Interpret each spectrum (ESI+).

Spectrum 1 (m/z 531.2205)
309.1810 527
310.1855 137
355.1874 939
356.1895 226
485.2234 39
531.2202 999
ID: Likely formula C26H36O10 ([M+Na]+, ion C26H36NaO10+). (p = 0.90). Retention 270 s.
Fragment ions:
- m/z 531.2202 C26H36NaO10+ (precursor)
- m/z 355.1874 C20H28NaO4+
- m/z 309.1810 C19H26NaO2+

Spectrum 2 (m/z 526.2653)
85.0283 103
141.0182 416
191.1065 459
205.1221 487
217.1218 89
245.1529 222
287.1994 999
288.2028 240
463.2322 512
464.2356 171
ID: Likely formula C26H36O10 ([M+NH4]+, ion C26H40NO10+). Likely class: Prenol lipids. (p = 0.88). Retention 270 s.
Fragment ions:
- m/z 463.2322 C25H35O8+ loss of CH5NO2
- m/z 287.1994 C19H27O2+
- m/z 245.1529 C16H21O2+
- m/z 217.1218 C14H17O2+
- m/z 205.1221 C13H17O2+
- m/z 191.1065 C12H15O2+
- m/z 141.0182 C6H5O4+
- m/z 85.0283 C4H5O2+

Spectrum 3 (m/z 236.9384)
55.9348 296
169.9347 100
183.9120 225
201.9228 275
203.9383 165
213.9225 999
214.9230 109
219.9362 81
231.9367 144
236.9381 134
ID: Reads as inorganic or metal-containing ion. (p = 0.80). Retention 271 s.

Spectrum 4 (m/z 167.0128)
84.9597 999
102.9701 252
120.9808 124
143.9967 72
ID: Reads as inorganic or metal-containing ion. (p = 0.80). Retention 271 s.

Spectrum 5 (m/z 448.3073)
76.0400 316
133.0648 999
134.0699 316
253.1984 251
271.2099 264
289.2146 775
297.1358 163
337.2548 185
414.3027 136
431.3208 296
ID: Best ion formula, uncertain: C26H42NO5+. The call may need more than this one scan. (p = 0.55). Retention 271 s.
Fragment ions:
- m/z 289.2146 C19H29O2+
- m/z 133.0648 C9H9O+
- m/z 76.0400 C2H6NO2+

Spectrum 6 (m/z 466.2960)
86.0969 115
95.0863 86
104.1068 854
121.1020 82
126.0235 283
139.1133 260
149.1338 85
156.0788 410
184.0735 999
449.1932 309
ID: A weak lead: LPC 14:1, C22H44NO7P, [M+H]+. A better scan would help confirm this. (p = 0.54). Retention 272 s.
Fragment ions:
- m/z 184.0735 C5H15NO4P+
- m/z 156.0788 C4H15NO3P+
- m/z 121.1020 C9H13+
- m/z 104.1068 C5H14NO+
- m/z 95.0863 C7H11+
- m/z 86.0969 C5H12N+

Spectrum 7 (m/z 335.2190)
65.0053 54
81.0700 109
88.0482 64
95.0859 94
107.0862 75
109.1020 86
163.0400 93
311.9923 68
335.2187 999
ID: Best ion formula, uncertain: C18H32NaO4+. (p = 0.72). Retention 272 s.
Fragment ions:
- m/z 335.2187 C18H32NaO4+ (precursor)
- m/z 109.1020 C8H13+
- m/z 107.0862 C8H11+
- m/z 95.0859 C7H11+
- m/z 81.0700 C6H9+

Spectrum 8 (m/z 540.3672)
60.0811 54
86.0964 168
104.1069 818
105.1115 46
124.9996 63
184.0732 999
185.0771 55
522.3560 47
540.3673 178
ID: Likely formula C26H54NO8P ([M+H]+, ion C26H55NO8P+). (p = 0.94). Retention 273 s.
Fragment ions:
- m/z 540.3673 C26H55NO8P+ (precursor)
- m/z 522.3560 C26H53NO7P+ loss of H2O
- m/z 184.0732 C5H15NO4P+
- m/z 124.9996 C2H6O4P+
- m/z 104.1069 C5H14NO+
- m/z 86.0964 C5H12N+
- m/z 60.0811 C3H10N+

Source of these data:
Species: Homo sapiens
Acquired on: Q Exactive
Preparation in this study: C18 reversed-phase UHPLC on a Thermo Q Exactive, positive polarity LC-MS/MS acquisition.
Material: blood plasma
Method: C18 RP-UHPLC, positive mode, Q Exactive
Project: ONR HumanStudy
